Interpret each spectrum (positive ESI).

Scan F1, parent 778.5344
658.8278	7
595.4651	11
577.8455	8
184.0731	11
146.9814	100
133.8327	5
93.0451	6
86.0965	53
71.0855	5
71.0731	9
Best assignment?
Likely the lipid PC 34:3 (C42H78NO8P, [M+Na]+). It comes off at 534 s.
Fragment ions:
- m/z 146.9814 C2H5NaO4P+
- m/z 86.0965 C5H12N+
- m/z 71.0855 C5H11+

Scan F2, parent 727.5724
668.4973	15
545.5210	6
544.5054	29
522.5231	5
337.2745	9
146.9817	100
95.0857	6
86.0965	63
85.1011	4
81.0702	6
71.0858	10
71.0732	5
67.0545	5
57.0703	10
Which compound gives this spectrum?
Likely formula C39H81N2O6P ([M+Na]+, ion C39H81N2NaO6P+). It comes off at 708 s.
Fragment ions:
- m/z 668.4973 C36H72NNaO6P+
- m/z 544.5054 C34H67NNaO2+
- m/z 522.5231 C34H68NO2+
- m/z 146.9817 C2H5NaO4P+
- m/z 95.0857 C7H11+
- m/z 86.0965 C5H12N+
- m/z 85.1011 C6H13+
- m/z 81.0702 C6H9+
- m/z 71.0858 C5H11+
- m/z 67.0545 C5H7+
- m/z 57.0703 C4H9+

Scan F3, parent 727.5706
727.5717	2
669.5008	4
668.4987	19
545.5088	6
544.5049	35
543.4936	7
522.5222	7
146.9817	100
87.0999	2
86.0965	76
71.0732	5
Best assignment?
Likely formula C39H81N2O6P ([M+Na]+, ion C39H81N2NaO6P+). It comes off at 530 s.
Fragment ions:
- m/z 727.5717 precursor
- m/z 668.4987 C36H72NNaO6P+
- m/z 544.5049 C34H67NNaO2+
- m/z 146.9817 C2H5NaO4P+
- m/z 86.0965 C5H12N+

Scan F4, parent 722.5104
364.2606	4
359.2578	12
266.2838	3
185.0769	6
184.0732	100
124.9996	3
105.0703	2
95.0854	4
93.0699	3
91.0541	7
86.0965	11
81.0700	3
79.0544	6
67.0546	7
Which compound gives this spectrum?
Tentative composition C41H73NO7P+. It comes off at 511 s.
Fragment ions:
- m/z 359.2578 C23H35O3+
- m/z 184.0732 C5H15NO4P+
- m/z 95.0854 C7H11+
- m/z 91.0541 C7H7+
- m/z 86.0965 C5H12N+
- m/z 79.0544 C6H7+
- m/z 67.0546 C5H7+

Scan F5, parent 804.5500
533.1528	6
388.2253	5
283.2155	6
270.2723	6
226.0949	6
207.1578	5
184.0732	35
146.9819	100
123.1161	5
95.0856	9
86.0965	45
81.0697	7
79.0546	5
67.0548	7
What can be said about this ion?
Likely formula C44H80NO8P ([M+Na]+, ion C44H80NNaO8P+). It comes off at 535 s.
Fragment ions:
- m/z 146.9819 C2H5NaO4P+
- m/z 123.1161 C9H15+
- m/z 95.0856 C7H11+
- m/z 86.0965 C5H12N+
- m/z 81.0697 C6H9+
- m/z 79.0546 C6H7+
- m/z 67.0548 C5H7+

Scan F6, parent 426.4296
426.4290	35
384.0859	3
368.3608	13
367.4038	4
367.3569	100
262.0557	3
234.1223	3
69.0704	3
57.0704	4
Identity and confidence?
Tentative composition C27H56NO2+. It comes off at 536 s.
Fragment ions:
- m/z 426.4290 precursor
- m/z 367.3569 C24H47O2+
- m/z 57.0704 C4H9+

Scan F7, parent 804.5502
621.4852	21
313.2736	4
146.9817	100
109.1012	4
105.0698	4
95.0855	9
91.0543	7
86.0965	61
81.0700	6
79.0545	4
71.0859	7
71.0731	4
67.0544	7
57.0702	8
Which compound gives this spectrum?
A weak lead: PC 36:4, C44H80NO8P, [M+Na]+. It comes off at 707 s.
Fragment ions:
- m/z 146.9817 C2H5NaO4P+
- m/z 109.1012 C8H13+
- m/z 105.0698 C8H9+
- m/z 95.0855 C7H11+
- m/z 91.0543 C7H7+
- m/z 86.0965 C5H12N+
- m/z 81.0700 C6H9+
- m/z 79.0545 C6H7+
- m/z 71.0859 C5H11+
- m/z 67.0544 C5H7+
- m/z 57.0702 C4H9+

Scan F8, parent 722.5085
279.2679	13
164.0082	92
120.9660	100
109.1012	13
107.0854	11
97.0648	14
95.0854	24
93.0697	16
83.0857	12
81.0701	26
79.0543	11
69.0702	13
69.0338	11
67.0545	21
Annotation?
Composition C39H74NNaO7P+; not identified further. It comes off at 707 s.
Fragment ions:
- m/z 279.2679 C19H35O+
- m/z 164.0082 C2H8NNaO4P+
- m/z 109.1012 C8H13+
- m/z 107.0854 C8H11+
- m/z 97.0648 C6H9O+
- m/z 95.0854 C7H11+
- m/z 93.0697 C7H9+
- m/z 83.0857 C6H11+
- m/z 81.0701 C6H9+
- m/z 79.0543 C6H7+
- m/z 69.0702 C5H9+
- m/z 69.0338 C4H5O+
- m/z 67.0545 C5H7+

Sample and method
Organism or sample type: Homo sapiens
Acquired on: Q Exactive
Run details: time: visit 1; material: stool; method: C18 reverse phase, positive mode, Q Exactive; extract: ethanol-water (9:1); treatment: sleep restriction/sleep loss
Data set: ONR Primary - Stool
